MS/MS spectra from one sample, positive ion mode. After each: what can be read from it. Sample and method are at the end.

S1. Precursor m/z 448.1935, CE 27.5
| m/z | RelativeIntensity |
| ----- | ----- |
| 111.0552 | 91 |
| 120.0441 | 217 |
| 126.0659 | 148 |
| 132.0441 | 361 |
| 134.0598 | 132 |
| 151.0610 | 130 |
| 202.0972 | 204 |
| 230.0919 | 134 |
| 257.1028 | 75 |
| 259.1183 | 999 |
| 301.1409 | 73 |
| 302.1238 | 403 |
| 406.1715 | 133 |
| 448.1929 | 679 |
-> Main product ions: 302.1238 C14H16N5O3+, 259.1183 C13H15N4O2+, 132.0441 C8H6NO+. [M+H]+ of C19H25N7O6; best candidate, uncertain: NC1=NC2NCC(CNc3ccc(C(=O)NC(CCC(=O)O)C(=O)O)cc3)NC2C(=O)N1. Likely class: Carboxylic acids and derivatives.
Chance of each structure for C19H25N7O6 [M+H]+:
  NC1=NC2NCC(CNc3ccc(C(=O)NC(CCC(=O)O)C(=O)O)cc3)NC2C(=O)N1 0.56
  something else 0.44

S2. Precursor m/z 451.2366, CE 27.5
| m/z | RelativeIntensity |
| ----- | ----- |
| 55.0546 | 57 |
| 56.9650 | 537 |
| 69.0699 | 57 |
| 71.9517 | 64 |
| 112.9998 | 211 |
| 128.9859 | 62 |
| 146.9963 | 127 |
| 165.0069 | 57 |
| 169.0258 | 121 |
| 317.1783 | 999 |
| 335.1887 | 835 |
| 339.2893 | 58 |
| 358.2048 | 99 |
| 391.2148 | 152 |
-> Neutral losses: C2H4O2 to 391.2148. Fragments with one fitting formula: 69.0699 C5H9+, 55.0546 C4H7+.

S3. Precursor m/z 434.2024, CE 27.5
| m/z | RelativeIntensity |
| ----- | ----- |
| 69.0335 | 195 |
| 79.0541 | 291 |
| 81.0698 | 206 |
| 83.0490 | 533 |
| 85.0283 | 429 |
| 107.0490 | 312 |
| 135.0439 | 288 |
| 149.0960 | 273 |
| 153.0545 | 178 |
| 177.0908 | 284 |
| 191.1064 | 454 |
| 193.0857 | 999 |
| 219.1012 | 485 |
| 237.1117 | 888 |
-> Ion C19H32NO10+, likely [M+NH4]+ of C19H28O10; structure open.

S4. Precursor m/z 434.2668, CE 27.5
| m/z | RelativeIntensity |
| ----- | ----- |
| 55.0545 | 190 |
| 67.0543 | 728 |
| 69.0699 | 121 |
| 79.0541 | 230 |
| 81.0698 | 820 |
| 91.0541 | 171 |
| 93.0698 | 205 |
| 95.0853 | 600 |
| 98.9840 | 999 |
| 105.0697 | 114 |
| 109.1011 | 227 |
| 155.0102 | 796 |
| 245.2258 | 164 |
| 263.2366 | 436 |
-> Fragments: 98.9840 H4O4P+, 81.0698 C6H9+. Ion formula probably C21H41NO6P+.
Chance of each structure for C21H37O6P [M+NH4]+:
  CPA(18:2(9Z,12Z)/0:0), CCCCCC=CCC=CCCCCCCCC(=O)OCC1COP(=O)(O)O1 0.44
  something else 0.56

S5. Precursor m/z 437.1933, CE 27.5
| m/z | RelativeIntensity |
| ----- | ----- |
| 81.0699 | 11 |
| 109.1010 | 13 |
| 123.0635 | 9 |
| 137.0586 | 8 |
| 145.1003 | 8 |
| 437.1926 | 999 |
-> Fragments: 145.1003 C11H13+, 137.0586 C8H9O2+, 109.1010 C8H13+, 81.0699 C6H9+. Ion formula probably C24H30NaO6+.

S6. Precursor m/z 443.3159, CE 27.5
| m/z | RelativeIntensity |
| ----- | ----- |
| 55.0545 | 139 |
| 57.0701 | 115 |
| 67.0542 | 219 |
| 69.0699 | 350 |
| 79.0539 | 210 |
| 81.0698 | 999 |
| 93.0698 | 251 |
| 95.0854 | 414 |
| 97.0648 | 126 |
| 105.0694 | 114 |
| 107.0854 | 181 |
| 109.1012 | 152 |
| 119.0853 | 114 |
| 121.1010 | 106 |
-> Ranked ion formulas (unconfirmed): C28H43O4+ (score 0.88, explains 97%). If C28H43O4+: fragments: 95.0854 C7H11+, 93.0698 C7H9+, 81.0698 C6H9+, 69.0699 C5H9+.

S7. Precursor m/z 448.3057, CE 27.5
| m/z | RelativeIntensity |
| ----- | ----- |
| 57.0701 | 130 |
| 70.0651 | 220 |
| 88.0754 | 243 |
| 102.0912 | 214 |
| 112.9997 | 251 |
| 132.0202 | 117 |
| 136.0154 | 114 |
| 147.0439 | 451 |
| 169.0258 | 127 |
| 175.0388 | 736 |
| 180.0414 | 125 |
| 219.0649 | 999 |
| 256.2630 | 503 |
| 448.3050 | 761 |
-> Main product ions: 256.2630 C16H34NO+, 219.0649 C12H11O4+, 175.0388 C10H7O3+, 147.0439 C9H7O2+, 88.0754 C4H10NO+, 70.0651 C4H8N+. Ion formula probably C26H42NO5+.

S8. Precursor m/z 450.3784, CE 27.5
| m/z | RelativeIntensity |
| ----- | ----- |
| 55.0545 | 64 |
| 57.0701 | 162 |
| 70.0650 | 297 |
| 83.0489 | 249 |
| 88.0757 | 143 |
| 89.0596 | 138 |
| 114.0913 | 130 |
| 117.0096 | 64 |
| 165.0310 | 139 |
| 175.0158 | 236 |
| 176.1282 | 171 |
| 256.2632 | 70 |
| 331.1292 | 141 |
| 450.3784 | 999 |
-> Fragments with one fitting formula: 89.0596 C4H9O2+, 88.0757 C4H10NO+, 83.0489 C5H7O+, 70.0650 C4H8N+, 57.0701 C4H9+.

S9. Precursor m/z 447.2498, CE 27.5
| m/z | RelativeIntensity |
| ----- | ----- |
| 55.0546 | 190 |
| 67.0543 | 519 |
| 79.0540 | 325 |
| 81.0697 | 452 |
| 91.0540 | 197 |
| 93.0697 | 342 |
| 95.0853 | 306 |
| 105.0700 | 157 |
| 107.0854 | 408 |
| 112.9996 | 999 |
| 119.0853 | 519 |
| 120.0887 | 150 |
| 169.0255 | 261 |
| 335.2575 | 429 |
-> Fragments: 119.0853 C9H11+, 112.9996 CH6O4P+, 67.0543 C5H7+. Ion formula probably C22H40O7P+.
Chance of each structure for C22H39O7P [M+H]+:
  CCC=CCC=CCC=CCCCCCCCC(=O)OCC(O)COP(=O)(O)OC (in silico) 0.17
  something else 0.83

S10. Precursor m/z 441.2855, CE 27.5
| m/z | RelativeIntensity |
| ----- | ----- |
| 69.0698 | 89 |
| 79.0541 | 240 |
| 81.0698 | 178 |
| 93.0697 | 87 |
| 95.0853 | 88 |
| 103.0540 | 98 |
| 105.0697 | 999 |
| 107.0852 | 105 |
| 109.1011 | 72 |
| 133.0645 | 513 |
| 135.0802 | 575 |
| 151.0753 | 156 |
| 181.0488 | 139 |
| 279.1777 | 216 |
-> Ranked ion formulas (unconfirmed): C24H41O7+ (score 0.59, explains 94%); C25H37N4O3+ (score 0.11, explains 89%). If C24H41O7+: peaks explained: 135.0802 C9H11O+, 105.0697 C8H9+.

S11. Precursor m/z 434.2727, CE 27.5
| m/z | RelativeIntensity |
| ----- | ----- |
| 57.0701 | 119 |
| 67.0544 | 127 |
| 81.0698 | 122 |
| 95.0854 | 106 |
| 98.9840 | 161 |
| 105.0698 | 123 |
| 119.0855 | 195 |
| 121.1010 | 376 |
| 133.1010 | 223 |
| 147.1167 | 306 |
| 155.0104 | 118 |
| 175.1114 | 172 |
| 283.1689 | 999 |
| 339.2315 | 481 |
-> Fragments with one fitting formula: 147.1167 C11H15+, 133.1010 C10H13+, 121.1010 C9H13+, 119.0855 C9H11+, 67.0544 C5H7+. Ranked ion formulas (unconfirmed): C25H40NO3S+ (score 0.47, explains 88%).

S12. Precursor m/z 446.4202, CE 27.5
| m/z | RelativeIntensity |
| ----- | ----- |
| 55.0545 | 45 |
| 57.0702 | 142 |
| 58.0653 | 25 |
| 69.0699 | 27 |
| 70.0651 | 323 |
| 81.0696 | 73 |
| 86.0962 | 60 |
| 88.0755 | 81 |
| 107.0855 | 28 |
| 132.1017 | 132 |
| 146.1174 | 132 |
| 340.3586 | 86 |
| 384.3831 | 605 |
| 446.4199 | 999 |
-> [M+H]+ of C26H55NO4; a weak lead is CCCCCCCCCCCCCCCCCCN(CCOCCO)CCOCCO or something close to it. Likely class: Organonitrogen compounds.
Chance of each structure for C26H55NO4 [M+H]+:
  CCCCCCCCCCCCCCCCCCN(CCOCCO)CCOCCO 0.62
  something else 0.38

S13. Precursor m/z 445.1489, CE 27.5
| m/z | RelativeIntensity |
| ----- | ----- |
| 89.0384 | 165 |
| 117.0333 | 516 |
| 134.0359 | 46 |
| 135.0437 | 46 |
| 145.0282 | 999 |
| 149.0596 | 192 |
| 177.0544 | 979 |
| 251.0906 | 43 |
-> Fragments: 177.0544 C10H9O3+, 145.0282 C9H5O2+, 117.0333 C8H5O+. [M+H]+ of C23H24O9; best candidate, uncertain: Diferuloyl glycerol, COc1cc(C=CC(=O)OCC(O)COC(=O)C=Cc2ccc(O)c(OC)c2)ccc1O.
Chance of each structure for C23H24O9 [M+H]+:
  Diferuloyl glycerol, COc1cc(C=CC(=O)OCC(O)COC(=O)C=Cc2ccc(O)c(OC)c2)ccc1O 0.59
  1,2-diferuloyl-glycerol, COc1cc(C=CC(=O)OCC(CO)OC(=O)C=Cc2ccc(O)c(OC)c2)ccc1O 0.26
  something else 0.15

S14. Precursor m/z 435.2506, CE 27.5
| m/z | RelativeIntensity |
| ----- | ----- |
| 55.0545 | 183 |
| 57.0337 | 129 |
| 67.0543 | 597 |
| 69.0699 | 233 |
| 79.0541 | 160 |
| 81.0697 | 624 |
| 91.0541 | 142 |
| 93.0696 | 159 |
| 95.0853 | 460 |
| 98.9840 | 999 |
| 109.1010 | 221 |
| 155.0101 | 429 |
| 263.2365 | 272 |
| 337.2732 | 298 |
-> Neutral losses: H3PO4 to 337.2732. Main product ions: 98.9840 H4O4P+, 95.0853 C7H11+, 81.0697 C6H9+, 67.0543 C5H7+. Tentatively the lipid LPA 18:2 (C21H39O7P, [M+H]+).

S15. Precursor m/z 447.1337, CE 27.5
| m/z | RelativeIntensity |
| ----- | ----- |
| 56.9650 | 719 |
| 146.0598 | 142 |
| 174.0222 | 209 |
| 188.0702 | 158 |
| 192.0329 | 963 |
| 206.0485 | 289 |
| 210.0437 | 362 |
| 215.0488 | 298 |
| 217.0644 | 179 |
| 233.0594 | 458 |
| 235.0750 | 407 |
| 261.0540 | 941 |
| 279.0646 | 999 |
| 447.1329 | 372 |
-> No annotation.

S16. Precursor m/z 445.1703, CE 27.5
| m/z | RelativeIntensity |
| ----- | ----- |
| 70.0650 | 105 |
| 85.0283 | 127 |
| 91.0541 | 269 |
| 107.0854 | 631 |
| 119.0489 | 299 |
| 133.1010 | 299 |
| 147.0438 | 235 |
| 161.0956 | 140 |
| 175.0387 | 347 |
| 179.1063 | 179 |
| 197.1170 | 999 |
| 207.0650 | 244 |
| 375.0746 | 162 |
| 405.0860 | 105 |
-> Fragments with one fitting formula: 133.1010 C10H13+, 107.0854 C8H11+, 91.0541 C7H7+, 85.0283 C4H5O2+, 70.0650 C4H8N+.

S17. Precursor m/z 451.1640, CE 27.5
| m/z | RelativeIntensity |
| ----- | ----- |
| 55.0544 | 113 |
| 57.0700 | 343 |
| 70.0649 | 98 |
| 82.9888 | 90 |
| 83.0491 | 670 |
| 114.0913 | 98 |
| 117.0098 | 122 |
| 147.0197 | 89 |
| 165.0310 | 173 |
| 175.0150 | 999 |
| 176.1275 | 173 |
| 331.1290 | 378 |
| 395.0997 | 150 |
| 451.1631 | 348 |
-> Fragments with one fitting formula: 114.0913 C6H12NO+, 83.0491 C5H7O+, 70.0649 C4H8N+, 57.0700 C4H9+, 55.0544 C4H7+.

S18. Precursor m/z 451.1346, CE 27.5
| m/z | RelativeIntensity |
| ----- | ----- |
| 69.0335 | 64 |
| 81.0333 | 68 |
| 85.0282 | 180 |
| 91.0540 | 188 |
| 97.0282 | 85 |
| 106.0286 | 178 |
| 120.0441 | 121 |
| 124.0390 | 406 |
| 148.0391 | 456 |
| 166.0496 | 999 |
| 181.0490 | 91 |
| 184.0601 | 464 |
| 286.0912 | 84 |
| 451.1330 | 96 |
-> Assigned ions: 184.0601 C8H10NO4+, 166.0496 C8H8NO3+, 148.0391 C8H6NO2+, 124.0390 C6H6NO2+, 91.0540 C7H7+, 85.0282 C4H5O2+. Ion formula probably C20H23N2O10+.
Chance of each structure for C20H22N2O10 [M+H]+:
  2,3-bis[2-(2-nitrophenoxy)ethoxy]-1,4-dioxane, O=[N+]([O-])c1ccccc1OCCOC1OCCOC1OCCOc1ccccc1[N+](=O)[O-] 0.16
  2,3-bis[2-(4-nitrophenoxy)ethoxy]-1,4-dioxane, O=[N+]([O-])c1ccc(OCCOC2OCCOC2OCCOc2ccc([N+](=O)[O-])cc2)cc1 0.09
  CC(=O)OCC1OC(N)(O)C(N2C(=O)c3ccccc3C2=O)C(OC(C)=O)C1OC(C)=O 0.05
  something else 0.70

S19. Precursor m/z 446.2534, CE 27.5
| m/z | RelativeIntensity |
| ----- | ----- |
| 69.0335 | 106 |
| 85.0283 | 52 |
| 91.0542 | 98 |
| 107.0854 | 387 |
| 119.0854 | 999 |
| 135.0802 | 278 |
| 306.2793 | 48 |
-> Fragments: 119.0854 C9H11+, 107.0854 C8H11+. Ion C25H36NO6+, likely [M+NH4]+ of C25H32O6; structure open.
Chance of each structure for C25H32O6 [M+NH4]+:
  Cc1ccc(C2OC(C(O)CO)C3OC(c4ccc(C)c(C)c4)OC(C)C3O2)cc1C 0.13
  Cc1ccc(C2OC3COC(c4ccc(C(C)C)cc4)OC3C(C(O)CO)O2)cc1C 0.09
  Cc1ccc(C2OCC3OC(c4ccc(C(C)C)cc4)OC(C(O)CO)C3O2)cc1C 0.05
  something else 0.73

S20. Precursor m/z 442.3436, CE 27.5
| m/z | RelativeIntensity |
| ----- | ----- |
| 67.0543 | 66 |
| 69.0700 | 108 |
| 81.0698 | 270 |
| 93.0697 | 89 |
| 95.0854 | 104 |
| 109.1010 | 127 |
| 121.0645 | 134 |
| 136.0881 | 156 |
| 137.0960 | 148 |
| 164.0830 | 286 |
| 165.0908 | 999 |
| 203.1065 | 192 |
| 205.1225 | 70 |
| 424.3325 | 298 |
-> Neutral losses: H2O to 424.3325. Ranked ion formulas (unconfirmed): C27H44N3O2+ (score 0.72, explains 100%). If right, neutral C27H43N3O2, [M+H]+. If C27H44N3O2+: fragment formulas: 424.3325 C27H42N3O+, 165.0908 C10H13O2+.

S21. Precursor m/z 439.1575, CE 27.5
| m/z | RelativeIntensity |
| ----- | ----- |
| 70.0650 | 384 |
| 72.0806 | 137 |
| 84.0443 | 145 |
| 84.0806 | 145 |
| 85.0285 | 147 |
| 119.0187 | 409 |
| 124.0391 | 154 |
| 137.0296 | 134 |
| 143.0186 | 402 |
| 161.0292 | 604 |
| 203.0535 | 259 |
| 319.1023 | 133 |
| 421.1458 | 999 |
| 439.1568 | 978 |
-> Neutral losses: H2O to 421.1458. Fragments with one fitting formula: 124.0391 C6H6NO2+, 85.0285 C4H5O2+, 84.0806 C5H10N+, 84.0443 C4H6NO+, 70.0650 C4H8N+.

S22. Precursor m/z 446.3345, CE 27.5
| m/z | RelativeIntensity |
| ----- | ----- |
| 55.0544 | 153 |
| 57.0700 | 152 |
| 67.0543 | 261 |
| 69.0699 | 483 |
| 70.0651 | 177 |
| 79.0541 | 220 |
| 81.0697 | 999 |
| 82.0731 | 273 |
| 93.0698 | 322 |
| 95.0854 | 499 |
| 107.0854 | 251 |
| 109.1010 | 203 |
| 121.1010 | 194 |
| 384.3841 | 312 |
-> Fragments with one fitting formula: 95.0854 C7H11+, 93.0698 C7H9+, 81.0697 C6H9+, 69.0699 C5H9+, 67.0543 C5H7+.

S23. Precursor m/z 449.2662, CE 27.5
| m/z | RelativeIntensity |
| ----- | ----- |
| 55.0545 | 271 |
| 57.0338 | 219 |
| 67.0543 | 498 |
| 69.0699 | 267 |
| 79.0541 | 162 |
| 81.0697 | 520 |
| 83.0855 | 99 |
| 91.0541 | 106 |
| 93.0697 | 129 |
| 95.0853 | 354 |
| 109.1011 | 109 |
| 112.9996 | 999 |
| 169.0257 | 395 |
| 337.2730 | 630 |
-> Fragments: 337.2730 C21H37O3+, 112.9996 CH6O4P+, 81.0697 C6H9+. Ion C22H42O7P+, likely [M+H]+ of C22H41O7P; structure open.
Chance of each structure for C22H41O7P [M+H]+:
  CCCCCC=CCC=CCCCCCCCC(=O)OCC(O)COP(=O)(O)OC 0.50
  CCCCCC=CCC=CCCCCCCCC(=O)OC(CO)COP(=O)(O)OC (in silico) 0.04
  something else 0.46

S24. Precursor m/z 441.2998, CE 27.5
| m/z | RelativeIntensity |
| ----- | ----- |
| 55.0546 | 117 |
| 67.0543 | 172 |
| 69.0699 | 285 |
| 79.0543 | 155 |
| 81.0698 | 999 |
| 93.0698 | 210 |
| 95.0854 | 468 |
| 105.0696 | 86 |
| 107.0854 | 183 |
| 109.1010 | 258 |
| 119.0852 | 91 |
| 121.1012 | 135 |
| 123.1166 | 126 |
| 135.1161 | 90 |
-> Ion formula probably C28H41O4+. The call may need more than this one scan.

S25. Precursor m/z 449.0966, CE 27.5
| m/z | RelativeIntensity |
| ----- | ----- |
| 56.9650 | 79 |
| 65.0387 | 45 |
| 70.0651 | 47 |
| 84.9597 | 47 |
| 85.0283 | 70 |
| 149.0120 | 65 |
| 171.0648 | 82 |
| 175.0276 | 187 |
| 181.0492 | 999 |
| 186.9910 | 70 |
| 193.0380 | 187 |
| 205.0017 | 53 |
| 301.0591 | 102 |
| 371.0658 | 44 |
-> Fragments with one fitting formula: 171.0648 C8H11O4+, 85.0283 C4H5O2+.

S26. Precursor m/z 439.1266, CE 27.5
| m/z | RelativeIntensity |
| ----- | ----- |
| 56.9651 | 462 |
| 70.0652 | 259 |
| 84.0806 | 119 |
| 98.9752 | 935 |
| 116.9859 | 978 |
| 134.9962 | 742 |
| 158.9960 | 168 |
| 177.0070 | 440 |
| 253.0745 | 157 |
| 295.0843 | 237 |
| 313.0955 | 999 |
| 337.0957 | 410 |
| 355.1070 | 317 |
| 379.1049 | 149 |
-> Neutral losses: C2H4O2 to 379.1049. Fragments with one fitting formula: 84.0806 C5H10N+, 70.0652 C4H8N+.

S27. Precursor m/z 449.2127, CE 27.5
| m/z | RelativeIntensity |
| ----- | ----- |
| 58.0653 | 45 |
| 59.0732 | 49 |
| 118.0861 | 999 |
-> Ranked ion formulas (unconfirmed): C19H33N2O10+ (score 0.70, explains 93%). If C19H33N2O10+: fragments: 118.0861 C5H12NO2+, 58.0653 C3H8N+.

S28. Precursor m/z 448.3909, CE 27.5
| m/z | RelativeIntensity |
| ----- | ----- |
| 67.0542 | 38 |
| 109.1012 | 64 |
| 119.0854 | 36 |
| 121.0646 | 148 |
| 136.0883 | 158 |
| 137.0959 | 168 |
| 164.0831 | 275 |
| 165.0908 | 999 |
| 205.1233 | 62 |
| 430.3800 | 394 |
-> Neutral losses: H2O to 430.3800. Fragments with one fitting formula: 137.0959 C9H13O+, 121.0646 C8H9O+, 109.1012 C8H13+. Ranked ion formulas (unconfirmed): C25H55NO3P+ (score 0.22, explains 90%); C27H50N3O2+ (score 0.09, explains 90%).

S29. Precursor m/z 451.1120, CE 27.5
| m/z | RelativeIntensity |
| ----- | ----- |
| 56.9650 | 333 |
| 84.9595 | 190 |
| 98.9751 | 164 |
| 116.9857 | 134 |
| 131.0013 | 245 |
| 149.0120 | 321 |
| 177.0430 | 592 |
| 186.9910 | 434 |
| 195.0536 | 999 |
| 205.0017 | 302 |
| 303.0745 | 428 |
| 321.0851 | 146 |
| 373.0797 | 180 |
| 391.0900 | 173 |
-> Reads as metal adduct ion.

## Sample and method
Study organism: Triticum aestivum
MS platform: Q Exactive
Data set: Reference metabolome of Triticum aestivum, several tissues, redundant spectra removed
